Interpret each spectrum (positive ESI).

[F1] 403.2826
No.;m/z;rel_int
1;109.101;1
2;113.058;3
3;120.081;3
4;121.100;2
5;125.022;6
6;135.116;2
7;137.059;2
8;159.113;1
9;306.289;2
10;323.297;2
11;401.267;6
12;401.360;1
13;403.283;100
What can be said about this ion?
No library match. Formula: undetermined. Low-mass fragments fit 135.116 C10H15+, 109.101 C8H13+. RT = 423 s

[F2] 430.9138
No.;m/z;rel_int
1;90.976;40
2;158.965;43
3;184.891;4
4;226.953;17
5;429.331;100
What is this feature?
Reads as inorganic or metal-containing ion. (p = 0.80). RT = 490 s

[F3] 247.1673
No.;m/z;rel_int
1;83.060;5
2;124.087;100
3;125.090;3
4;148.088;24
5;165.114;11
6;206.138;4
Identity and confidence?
Tentative composition C12H19N6+. (p = 0.74). RT = 437 s.
Peak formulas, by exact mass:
m/z 148.088 C8H10N3+ (C4H9N3 lost)
m/z 124.087 C6H10N3+
m/z 83.060 C4H7N2+

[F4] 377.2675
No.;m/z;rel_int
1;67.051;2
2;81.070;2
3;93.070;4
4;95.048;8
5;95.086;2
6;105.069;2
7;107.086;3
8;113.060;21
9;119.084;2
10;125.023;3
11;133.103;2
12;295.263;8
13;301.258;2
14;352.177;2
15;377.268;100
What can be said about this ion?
Tentative composition C21H38NaO4+. (p = 0.56). RT = 405 s.
Peak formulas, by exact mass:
m/z 377.268 precursor
m/z 295.263 C19H35O2+ (C2H3NaO2 lost)
m/z 125.023 C6H5O3+
m/z 113.060 C6H9O2+
m/z 107.086 C8H11+
m/z 105.069 C8H9+
m/z 95.086 C7H11+
m/z 95.048 C6H7O+
m/z 93.070 C7H9+
m/z 81.070 C6H9+
Possible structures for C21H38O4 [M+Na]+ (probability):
CCCCCCC=CCCCCCCCC(=O)CC(O)COC(C)=O (in silico) (0.13)
not listed (0.87)

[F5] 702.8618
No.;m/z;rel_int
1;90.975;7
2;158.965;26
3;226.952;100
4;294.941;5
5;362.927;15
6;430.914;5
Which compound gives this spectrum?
Likely salt cluster ion: C7H14O21P2Na9+. This scan alone may not settle the call. (p = 0.80). RT = 519 s

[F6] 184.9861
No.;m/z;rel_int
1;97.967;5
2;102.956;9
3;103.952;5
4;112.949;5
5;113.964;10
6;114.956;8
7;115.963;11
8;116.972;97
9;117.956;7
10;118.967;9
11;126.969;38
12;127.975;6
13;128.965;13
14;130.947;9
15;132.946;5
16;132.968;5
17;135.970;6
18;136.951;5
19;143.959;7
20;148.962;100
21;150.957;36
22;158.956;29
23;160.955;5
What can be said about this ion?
Reads as inorganic or metal-containing ion. (p = 0.80). RT = 524 s

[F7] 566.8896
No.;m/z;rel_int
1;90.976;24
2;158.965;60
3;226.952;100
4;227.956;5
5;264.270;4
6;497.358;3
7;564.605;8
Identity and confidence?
Reads as inorganic or metal-containing ion. (p = 0.80). RT = 513 s

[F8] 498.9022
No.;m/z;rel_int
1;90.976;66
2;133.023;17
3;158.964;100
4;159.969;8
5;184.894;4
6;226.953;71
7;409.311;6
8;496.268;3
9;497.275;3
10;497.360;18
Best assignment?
Likely salt cluster ion: C7H3O10F6Na6+. (p = 0.96). RT = 510 s

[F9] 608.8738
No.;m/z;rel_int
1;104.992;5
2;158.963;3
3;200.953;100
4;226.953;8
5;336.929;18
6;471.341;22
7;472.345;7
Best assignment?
Reads as inorganic or metal-containing ion. (p = 0.80). RT = 512 s

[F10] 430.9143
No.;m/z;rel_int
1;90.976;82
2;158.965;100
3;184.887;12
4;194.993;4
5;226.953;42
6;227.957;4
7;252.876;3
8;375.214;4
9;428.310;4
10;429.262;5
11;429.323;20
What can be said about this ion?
Likely salt cluster ion: C6H6O12Na7+. (p = 0.84). RT = 471 s

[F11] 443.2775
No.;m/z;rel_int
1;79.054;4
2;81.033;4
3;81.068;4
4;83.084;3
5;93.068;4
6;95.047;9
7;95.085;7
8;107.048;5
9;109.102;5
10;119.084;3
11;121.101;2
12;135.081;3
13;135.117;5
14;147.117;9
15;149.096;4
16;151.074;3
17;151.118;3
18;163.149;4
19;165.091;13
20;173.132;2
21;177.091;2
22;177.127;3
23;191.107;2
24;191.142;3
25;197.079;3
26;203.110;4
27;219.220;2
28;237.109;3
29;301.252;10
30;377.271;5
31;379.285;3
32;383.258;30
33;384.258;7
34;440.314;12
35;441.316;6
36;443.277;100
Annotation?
C25H40NaO5+; most likely C25H40O5 as [M+Na]+. No structure assigned. (p = 0.89). RT = 417 s.
Peak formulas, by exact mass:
m/z 443.277 precursor
m/z 379.285 C23H39O4+ (C2HNaO lost)
m/z 301.252 C21H33O+
m/z 237.109 C11H18NaO4+
m/z 191.142 C13H19O+
m/z 191.107 C12H15O2+
m/z 177.127 C12H17O+
m/z 177.091 C11H13O2+
m/z 173.132 C13H17+
m/z 165.091 C10H13O2+
m/z 163.149 C12H19+
m/z 151.074 C7H12NaO2+
m/z 149.096 C10H13O+
m/z 147.117 C11H15+
m/z 135.117 C10H15+
m/z 135.081 C9H11O+
m/z 121.101 C9H13+
m/z 95.085 C7H11+
m/z 95.047 C4H8NaO+
m/z 81.033 C5H5O+
m/z 79.054 C6H7+

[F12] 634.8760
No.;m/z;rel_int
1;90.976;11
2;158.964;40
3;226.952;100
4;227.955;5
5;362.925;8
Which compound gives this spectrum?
Reads as inorganic or metal-containing ion. (p = 0.80). RT = 519 s

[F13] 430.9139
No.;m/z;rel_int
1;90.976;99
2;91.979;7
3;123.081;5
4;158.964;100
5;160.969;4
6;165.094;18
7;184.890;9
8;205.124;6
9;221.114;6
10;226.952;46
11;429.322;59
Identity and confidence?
Likely salt cluster ion: C6H6O12Na7+. (p = 0.84). RT = 501 s

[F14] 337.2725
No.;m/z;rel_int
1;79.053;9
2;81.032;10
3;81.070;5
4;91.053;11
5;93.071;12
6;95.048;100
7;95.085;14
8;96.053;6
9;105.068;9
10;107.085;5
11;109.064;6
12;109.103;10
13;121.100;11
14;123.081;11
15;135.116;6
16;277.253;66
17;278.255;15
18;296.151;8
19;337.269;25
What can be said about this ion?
C21H37O3+; most likely C21H36O3 as [M+H]+. No structure assigned. (p = 0.73). RT = 404 s.
Peak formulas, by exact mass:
m/z 277.253 C19H33O+ (C2H4O2 lost)
m/z 135.116 C10H15+
m/z 123.081 C8H11O+
m/z 121.100 C9H13+
m/z 109.064 C7H9O+
m/z 107.085 C8H11+
m/z 95.085 C7H11+
m/z 95.048 C6H7O+
m/z 93.071 C7H9+
m/z 81.070 C6H9+
m/z 81.032 C5H5O+
Possible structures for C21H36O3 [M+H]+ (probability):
CCCCCCCCCCCCCCc1ccc(CC(=O)OC)o1 (in silico) (0.20)
[(16E)-4-oxononadeca-16,18-dienyl] acetate, C=CC=CCCCCCCCCCCCC(=O)CCCOC(C)=O (0.05)
not listed (0.75)

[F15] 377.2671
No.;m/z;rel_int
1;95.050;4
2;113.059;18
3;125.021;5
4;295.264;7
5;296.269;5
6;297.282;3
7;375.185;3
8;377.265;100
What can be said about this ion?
Tentative composition C21H38NaO4+. (p = 0.56). RT = 419 s.
Peak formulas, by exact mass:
m/z 377.265 precursor
m/z 295.264 C19H35O2+ (C2H3NaO2 lost)
m/z 125.021 C4H6NaO3+
m/z 113.059 C6H9O2+
m/z 95.050 C6H7O+
Possible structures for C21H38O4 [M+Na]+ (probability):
CCCCCCC=CCCCCCCCC(=O)CC(O)COC(C)=O (in silico) (0.13)
not listed (0.87)

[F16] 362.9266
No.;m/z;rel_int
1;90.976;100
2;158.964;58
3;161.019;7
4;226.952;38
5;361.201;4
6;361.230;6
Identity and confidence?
Reads as inorganic or metal-containing ion. (p = 0.80). RT = 503 s

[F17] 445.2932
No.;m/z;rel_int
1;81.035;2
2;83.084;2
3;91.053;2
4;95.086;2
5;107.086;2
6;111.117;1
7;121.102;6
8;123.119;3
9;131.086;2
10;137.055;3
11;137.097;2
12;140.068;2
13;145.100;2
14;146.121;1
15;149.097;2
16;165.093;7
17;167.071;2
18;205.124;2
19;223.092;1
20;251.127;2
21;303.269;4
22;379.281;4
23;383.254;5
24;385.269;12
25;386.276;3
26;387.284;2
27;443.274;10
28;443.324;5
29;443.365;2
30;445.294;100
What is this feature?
Tentative composition C25H42NaO5+. (p = 0.55). RT = 426 s.
Peak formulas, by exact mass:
m/z 445.294 precursor
m/z 387.284 C23H40NaO3+ (C2H2O2 lost)
m/z 385.269 C23H38NaO3+ (C2H4O2 lost)
m/z 383.254 C23H36NaO3+ (C2H6O2 lost)
m/z 379.281 C21H40NaO4+ (C4H2O lost)
m/z 303.269 C21H35O+
m/z 251.127 C14H19O4+
m/z 223.092 C10H16NaO4+
m/z 149.097 C10H13O+
m/z 137.097 C9H13O+
m/z 131.086 C10H11+
m/z 121.102 C9H13+
m/z 111.117 C8H15+
m/z 107.086 C8H11+
m/z 95.086 C7H11+
m/z 83.084 C6H11+

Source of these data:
Sample origin: Homo sapiens
Instrument: maXis
Material: homogenized human fecal material
Method: positive polarity, maXis Q-TOF
Title: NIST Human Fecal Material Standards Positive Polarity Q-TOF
